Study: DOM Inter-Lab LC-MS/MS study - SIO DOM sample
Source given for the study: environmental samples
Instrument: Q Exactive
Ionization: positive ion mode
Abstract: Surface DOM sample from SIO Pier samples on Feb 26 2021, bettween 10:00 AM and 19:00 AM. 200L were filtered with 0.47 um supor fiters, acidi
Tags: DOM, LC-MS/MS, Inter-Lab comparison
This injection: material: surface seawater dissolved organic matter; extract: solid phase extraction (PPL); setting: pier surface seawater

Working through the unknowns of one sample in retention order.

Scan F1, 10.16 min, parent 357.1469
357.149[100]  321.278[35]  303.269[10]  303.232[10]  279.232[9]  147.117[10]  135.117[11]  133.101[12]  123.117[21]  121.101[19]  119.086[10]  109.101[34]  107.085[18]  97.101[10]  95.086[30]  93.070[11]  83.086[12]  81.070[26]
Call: Low-mass fragments fit 147.117 C11H15+, 135.117 C10H15+, 133.101 C10H13+, 123.117 C9H15+, 119.086 C9H11+, 109.101 C8H13+, 107.085 C8H11+, 97.101 C7H13+, 95.086 C7H11+, 93.070 C7H9+, 83.086 C6H11+, 81.070 C6H9+.

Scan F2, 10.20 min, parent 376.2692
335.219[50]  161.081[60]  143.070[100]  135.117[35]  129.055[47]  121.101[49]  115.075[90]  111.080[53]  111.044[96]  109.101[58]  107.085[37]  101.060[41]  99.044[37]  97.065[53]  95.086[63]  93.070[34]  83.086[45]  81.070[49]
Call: Ranked ion formulas (unconfirmed): C19H38NO6+ 0.84. Assuming C19H38NO6+: main product ions: 161.081 C7H13O4+, 143.070 C7H11O3+, 135.117 C10H15+, 129.055 C6H9O3+, 115.075 C6H11O2+, 111.080 C7H11O+, 111.044 C6H7O2+, 109.101 C8H13+, 107.085 C8H11+, 101.060 C5H9O2+, 99.044 C5H7O2+, 97.065 C6H9O+, 95.086 C7H11+, 93.070 C7H9+, 83.086 C6H11+, 81.070 C6H9+.

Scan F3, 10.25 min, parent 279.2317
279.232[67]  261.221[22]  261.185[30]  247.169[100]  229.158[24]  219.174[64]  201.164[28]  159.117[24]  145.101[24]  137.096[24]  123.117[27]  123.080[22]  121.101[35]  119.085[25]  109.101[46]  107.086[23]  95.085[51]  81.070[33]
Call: Composition C18H31O2+; not identified further.
Peak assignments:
  81.070: C6H9+
  95.085: C7H11+
  107.086: C8H11+
  109.101: C8H13+
  119.085: C9H11+
  123.117: C9H15+
  137.096: C9H13O+
  145.101: C11H13+
  201.164: C15H21+ loss of C3H10O2
  219.174: C15H23O+ loss of C3H8O
  261.221: C18H29O+ loss of H2O
  279.232: C18H31O2+ precursor

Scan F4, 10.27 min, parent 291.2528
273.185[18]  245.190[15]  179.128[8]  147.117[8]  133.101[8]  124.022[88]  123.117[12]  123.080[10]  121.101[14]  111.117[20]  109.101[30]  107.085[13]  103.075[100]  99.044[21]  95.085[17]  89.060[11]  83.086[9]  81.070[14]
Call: Ion formula probably C16H35O4+.
Possible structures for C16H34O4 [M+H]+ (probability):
  Luperox 101, CC(C)(C)OOC(C)(C)CCC(C)(C)OOC(C)(C)C 0.13
  2-(diethoxymethyl)-1,1-diethoxyheptane, CCCCCC(C(OCC)OCC)C(OCC)OCC 0.10
  something else 0.77
Peak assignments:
  81.070: C6H9+
  83.086: C6H11+
  95.085: C7H11+
  99.044: C5H7O2+
  103.075: C5H11O2+
  107.085: C8H11+
  109.101: C8H13+
  111.117: C8H15+
  123.117: C9H15+
  133.101: C10H13+
  147.117: C11H15+
  179.128: C8H19O4+

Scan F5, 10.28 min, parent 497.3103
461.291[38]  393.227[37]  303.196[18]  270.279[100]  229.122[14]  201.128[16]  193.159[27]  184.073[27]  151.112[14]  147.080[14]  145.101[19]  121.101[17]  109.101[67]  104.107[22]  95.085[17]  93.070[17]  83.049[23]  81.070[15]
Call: Composition C27H45O8+; not identified further.
Peak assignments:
  81.070: C6H9+
  83.049: C5H7O+
  93.070: C7H9+
  95.085: C7H11+
  109.101: C8H13+
  145.101: C11H13+
  147.080: C10H11O+
  151.112: C10H15O+
  184.073: C9H12O4+•
  193.159: C13H21O+
  201.128: C14H17O+
  229.122: C15H17O2+
  303.196: C19H27O3+
  393.227: C22H33O6+
  461.291: C27H41O6+ loss of 2 H2O

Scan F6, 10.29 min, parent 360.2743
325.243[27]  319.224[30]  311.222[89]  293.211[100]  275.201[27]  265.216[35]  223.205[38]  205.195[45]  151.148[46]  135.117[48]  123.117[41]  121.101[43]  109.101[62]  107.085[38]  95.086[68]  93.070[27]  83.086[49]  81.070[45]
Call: Ranked ion formulas (unconfirmed): C19H38NO5+ 0.73. Assuming C19H38NO5+: fragment formulas: 311.222 C18H31O4+, 293.211 C18H29O3+, 275.201 C18H27O2+, 265.216 C17H29O2+, 223.205 C15H27O+, 151.148 C11H19+, 135.117 C10H15+, 123.117 C9H15+, 109.101 C8H13+, 107.085 C8H11+, 95.086 C7H11+, 93.070 C7H9+, 83.086 C6H11+, 81.070 C6H9+.

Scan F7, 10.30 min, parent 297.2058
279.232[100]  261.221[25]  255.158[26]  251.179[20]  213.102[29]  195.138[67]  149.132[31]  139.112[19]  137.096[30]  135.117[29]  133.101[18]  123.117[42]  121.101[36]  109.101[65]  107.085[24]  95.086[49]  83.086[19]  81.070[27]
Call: Composition C17H29O4+; not identified further.
Peak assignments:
  81.070: C6H9+
  83.086: C6H11+
  95.086: C7H11+
  107.085: C8H11+
  109.101: C8H13+
  123.117: C9H15+
  133.101: C10H13+
  135.117: C10H15+
  137.096: C9H13O+
  139.112: C9H15O+
  149.132: C11H17+
  195.138: C12H19O2+

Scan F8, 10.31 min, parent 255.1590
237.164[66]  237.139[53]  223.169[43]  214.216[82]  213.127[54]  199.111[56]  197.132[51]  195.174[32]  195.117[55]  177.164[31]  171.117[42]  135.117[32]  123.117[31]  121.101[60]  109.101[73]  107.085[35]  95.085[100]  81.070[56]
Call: Ion formula probably C14H23O4+.
Possible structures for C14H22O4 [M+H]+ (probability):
  CC(=O)OCC1C(C)C=CC(C)C1COC(C)=O 0.08
  CC(=O)OC1(C)CCC(C2(C)CCC(=O)O2)C1C (in silico) 0.04
  Pathylactone A, CC(=O)CC1(C)C(C)CCC(O)C12CCC(=O)O2 0.03
  something else 0.85
Peak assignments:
  81.070: C6H9+
  95.085: C7H11+
  107.085: C8H11+
  109.101: C8H13+
  123.117: C9H15+
  135.117: C10H15+
  171.117: C13H15+ loss of CH8O4
  177.164: C13H21+ loss of CH2O4

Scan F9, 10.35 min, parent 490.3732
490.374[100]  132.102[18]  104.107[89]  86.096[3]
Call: [M+H]+ of C26H51NO7; probably LDGCC 16:0, CCCCCCCCCCCCCCCC(=O)OCC(O)COC(OCC[N+](C)(C)C)C(=O)[O-] or a near isomer.
Possible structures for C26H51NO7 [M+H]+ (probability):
  LDGCC 16:0, CCCCCCCCCCCCCCCC(=O)OCC(O)COC(OCC[N+](C)(C)C)C(=O)[O-] 0.84
  something else 0.16
Peak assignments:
  104.107: C5H14NO+
  132.102: C6H14NO2+
  490.374: C26H52NO7+ precursor

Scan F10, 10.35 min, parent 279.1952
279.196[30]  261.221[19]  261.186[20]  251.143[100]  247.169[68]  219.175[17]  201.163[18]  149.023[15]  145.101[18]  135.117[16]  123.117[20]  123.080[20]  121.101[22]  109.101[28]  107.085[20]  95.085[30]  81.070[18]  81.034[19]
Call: Composition C17H27O3+; not identified further.
Peak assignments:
  81.034: C5H5O+
  81.070: C6H9+
  95.085: C7H11+
  107.085: C8H11+
  109.101: C8H13+
  123.117: C9H15+
  135.117: C10H15+
  145.101: C11H13+
  201.163: C15H21+ loss of C2H6O3
  219.175: C15H23O+ loss of C2H4O2
  247.169: C16H23O2+ loss of CH4O
  279.196: C17H27O3+ precursor

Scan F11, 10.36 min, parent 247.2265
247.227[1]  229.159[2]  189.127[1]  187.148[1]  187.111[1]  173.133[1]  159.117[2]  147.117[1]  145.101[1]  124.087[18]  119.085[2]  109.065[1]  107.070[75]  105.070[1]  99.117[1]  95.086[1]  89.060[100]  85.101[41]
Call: [M+H]+ of C14H30O3; a weak lead is 2-(2-decoxyethoxy)ethanol, CCCCCCCCCCOCCOCCO or something close to it. Likely class: Organooxygen compounds.
Possible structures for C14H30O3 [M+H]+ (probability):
  2-(2-decoxyethoxy)ethanol, CCCCCCCCCCOCCOCCO 0.61
  2-[2-(8-methylnonoxy)ethoxy]ethanol, CC(C)CCCCCCCOCCOCCO 0.05
  something else 0.34
Peak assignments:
  85.101: C6H13+
  107.070: C4H11O3+
  247.227: C14H31O3+ precursor

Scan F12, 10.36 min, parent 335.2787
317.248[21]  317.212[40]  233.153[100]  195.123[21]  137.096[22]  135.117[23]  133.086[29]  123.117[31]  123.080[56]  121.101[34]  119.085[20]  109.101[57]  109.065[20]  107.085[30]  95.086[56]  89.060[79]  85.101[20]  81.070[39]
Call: Ion C18H39O5+, likely [M+H]+ of C18H38O5; structure open. Likely class: Organooxygen compounds.
Possible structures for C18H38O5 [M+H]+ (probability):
  2-[2-[2-(2-decoxyethoxy)ethoxy]ethoxy]ethanol, CCCCCCCCCCOCCOCCOCCOCCO 0.28
  something else 0.72
Peak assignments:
  81.070: C6H9+
  85.101: C6H13+
  95.086: C7H11+
  107.085: C8H11+
  109.065: C7H9O+
  109.101: C8H13+
  119.085: C9H11+
  123.117: C9H15+
  135.117: C10H15+
  137.096: C9H13O+
  195.123: C8H19O5+

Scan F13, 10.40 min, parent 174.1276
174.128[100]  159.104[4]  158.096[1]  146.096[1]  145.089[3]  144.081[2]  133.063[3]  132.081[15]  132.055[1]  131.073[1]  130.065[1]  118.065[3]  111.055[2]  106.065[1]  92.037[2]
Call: [M+H]+ of C12H15N, probably 2,2,4-Trimethyl-1,2-dihydroquinoline, CC1=CC(C)(C)Nc2ccccc21. Likely class: Quinolines and derivatives.
Possible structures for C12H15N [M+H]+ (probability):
  2,2,4-Trimethyl-1,2-dihydroquinoline, CC1=CC(C)(C)Nc2ccccc21 0.84
  something else 0.16
Peak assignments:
  118.065: C8H8N+ loss of C4H8
  132.081: C9H10N+ loss of C3H6
  144.081: C10H10N+ loss of C2H6
  145.089: C10H11N+•
  146.096: C10H12N+ loss of C2H4
  158.096: C11H12N+ loss of CH4
  159.104: C11H13N+•
  174.128: C12H16N+ precursor

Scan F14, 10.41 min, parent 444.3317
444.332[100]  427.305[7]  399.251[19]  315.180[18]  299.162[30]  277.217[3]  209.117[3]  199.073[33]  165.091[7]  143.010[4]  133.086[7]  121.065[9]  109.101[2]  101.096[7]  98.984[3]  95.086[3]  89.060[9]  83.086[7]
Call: Composition C24H46NO6+; not identified further.

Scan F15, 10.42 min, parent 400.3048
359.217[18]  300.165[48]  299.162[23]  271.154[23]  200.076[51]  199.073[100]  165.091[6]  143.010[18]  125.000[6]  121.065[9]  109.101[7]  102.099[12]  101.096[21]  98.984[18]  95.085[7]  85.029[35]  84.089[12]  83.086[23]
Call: Ion C22H42NO5+, likely [M+NH4]+ of C22H38O5; structure open. Much of the strong signal is not assigned to this ion.

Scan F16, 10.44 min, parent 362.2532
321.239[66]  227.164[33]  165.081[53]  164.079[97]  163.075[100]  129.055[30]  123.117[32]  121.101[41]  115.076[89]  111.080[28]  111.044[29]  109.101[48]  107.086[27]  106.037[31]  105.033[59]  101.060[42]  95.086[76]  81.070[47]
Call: Low-mass fragments fit 129.055 C6H9O3+, 123.117 C9H15+, 115.076 C6H11O2+, 111.080 C7H11O+, 111.044 C6H7O2+, 109.101 C8H13+, 107.086 C8H11+, 101.060 C5H9O2+, 95.086 C7H11+, 81.070 C6H9+.

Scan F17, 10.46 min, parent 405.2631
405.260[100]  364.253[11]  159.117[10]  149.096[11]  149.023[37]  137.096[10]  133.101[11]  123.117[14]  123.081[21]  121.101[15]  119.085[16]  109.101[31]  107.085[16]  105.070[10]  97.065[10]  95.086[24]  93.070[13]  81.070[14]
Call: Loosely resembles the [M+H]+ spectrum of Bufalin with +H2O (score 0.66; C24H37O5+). Ranked ion formulas (unconfirmed): C24H37O5+ 0.86. If right, neutral C24H36O5, [M+H]+. Assuming C24H37O5+: main product ions: 159.117 C12H15+, 149.096 C10H13O+, 149.023 C8H5O3+, 137.096 C9H13O+, 133.101 C10H13+, 123.117 C9H15+, 119.085 C9H11+, 109.101 C8H13+, 107.085 C8H11+, 105.070 C8H9+, 97.065 C6H9O+, 95.086 C7H11+, 93.070 C7H9+, 81.070 C6H9+.

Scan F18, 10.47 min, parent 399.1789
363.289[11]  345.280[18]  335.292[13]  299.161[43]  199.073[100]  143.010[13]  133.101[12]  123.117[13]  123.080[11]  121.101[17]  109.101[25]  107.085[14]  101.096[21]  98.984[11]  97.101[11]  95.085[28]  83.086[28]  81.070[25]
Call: Low-mass fragments fit 133.101 C10H13+, 123.117 C9H15+, 109.101 C8H13+, 107.085 C8H11+, 101.096 C6H13O+, 97.101 C7H13+, 95.085 C7H11+, 83.086 C6H11+, 81.070 C6H9+.

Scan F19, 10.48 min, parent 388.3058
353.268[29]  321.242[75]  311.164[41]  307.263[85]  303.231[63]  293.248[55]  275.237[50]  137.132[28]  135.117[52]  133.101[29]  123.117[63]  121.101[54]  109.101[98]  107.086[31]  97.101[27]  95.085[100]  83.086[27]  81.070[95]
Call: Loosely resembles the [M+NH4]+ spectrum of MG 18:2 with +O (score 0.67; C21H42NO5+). Mass differences fit H2O + NH3 to 353.268. Low-mass fragments fit 137.132 C10H17+, 135.117 C10H15+, 133.101 C10H13+, 123.117 C9H15+, 109.101 C8H13+, 107.086 C8H11+, 97.101 C7H13+, 95.085 C7H11+, 83.086 C6H11+, 81.070 C6H9+.

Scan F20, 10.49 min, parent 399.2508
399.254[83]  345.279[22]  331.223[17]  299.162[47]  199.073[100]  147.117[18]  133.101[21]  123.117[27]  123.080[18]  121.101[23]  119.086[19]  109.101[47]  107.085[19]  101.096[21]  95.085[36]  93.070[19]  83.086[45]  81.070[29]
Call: Ranked ion formulas (unconfirmed): C18H40O7P+ 0.77. If right, neutral C18H39O7P, [M+H]+. Assuming C18H40O7P+: fragments: 299.162 C12H28O6P+, 199.073 C6H16O5P+, 147.117 C11H15+, 133.101 C10H13+, 123.117 C9H15+, 119.086 C9H11+, 109.101 C8H13+, 107.085 C8H11+, 101.096 C6H13O+, 95.085 C7H11+, 93.070 C7H9+, 83.086 C6H11+, 81.070 C6H9+.

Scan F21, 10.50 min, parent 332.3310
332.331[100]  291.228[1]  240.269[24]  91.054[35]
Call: [M]+ of C23H42N; a weak lead is Benzyl-dimethyl-tetradecylammonium, CCCCCCCCCCCCCC[N+](C)(C)Cc1ccccc1 or something close to it.
Possible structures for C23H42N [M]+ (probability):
  Benzyl-dimethyl-tetradecylammonium, CCCCCCCCCCCCCC[N+](C)(C)Cc1ccccc1 0.32
  something else 0.68
Peak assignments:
  91.054: C7H7+
  240.269: C16H34N+ loss of C7H8
  332.331: C23H42N+ precursor

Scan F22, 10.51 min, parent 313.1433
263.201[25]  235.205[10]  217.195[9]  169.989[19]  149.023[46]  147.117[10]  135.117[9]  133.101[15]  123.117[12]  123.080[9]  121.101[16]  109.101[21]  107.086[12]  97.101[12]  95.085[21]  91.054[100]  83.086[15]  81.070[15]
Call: [M+H]+ of C19H20O4; a weak lead is Benzyl butyl phthalate, CCCCOC(=O)c1ccccc1C(=O)OCc1ccccc1 or something close to it.
Possible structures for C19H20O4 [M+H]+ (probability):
  Benzyl butyl phthalate, CCCCOC(=O)c1ccccc1C(=O)OCc1ccccc1 0.12
  something else 0.88
Peak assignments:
  81.070: C6H9+
  83.086: C6H11+
  91.054: C7H7+
  95.085: C7H11+
  97.101: C7H13+
  107.086: C8H11+
  109.101: C8H13+
  123.117: C9H15+
  133.101: C10H13+
  135.117: C10H15+
  147.117: C11H15+
  149.023: C8H5O3+

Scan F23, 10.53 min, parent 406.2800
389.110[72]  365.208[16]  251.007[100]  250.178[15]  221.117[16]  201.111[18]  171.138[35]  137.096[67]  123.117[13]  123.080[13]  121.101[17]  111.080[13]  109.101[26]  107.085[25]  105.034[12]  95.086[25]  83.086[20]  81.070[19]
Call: Low-mass fragments fit 171.138 C10H19O2+, 137.096 C9H13O+, 123.117 C9H15+, 111.080 C7H11O+, 109.101 C8H13+, 107.085 C8H11+, 95.086 C7H11+, 83.086 C6H11+, 81.070 C6H9+.

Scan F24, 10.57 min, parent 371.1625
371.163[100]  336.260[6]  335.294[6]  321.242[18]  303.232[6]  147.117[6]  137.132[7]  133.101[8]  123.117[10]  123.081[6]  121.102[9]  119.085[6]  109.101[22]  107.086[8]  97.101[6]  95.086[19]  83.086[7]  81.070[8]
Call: Low-mass fragments fit 147.117 C11H15+, 137.132 C10H17+, 133.101 C10H13+, 123.117 C9H15+, 119.085 C9H11+, 109.101 C8H13+, 107.086 C8H11+, 97.101 C7H13+, 95.086 C7H11+, 83.086 C6H11+, 81.070 C6H9+.

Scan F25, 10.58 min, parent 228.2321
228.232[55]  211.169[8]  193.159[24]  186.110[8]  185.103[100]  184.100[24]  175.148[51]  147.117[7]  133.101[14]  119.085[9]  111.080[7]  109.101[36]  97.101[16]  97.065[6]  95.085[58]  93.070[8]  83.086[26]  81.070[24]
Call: Ion formula probably C14H30NO+.
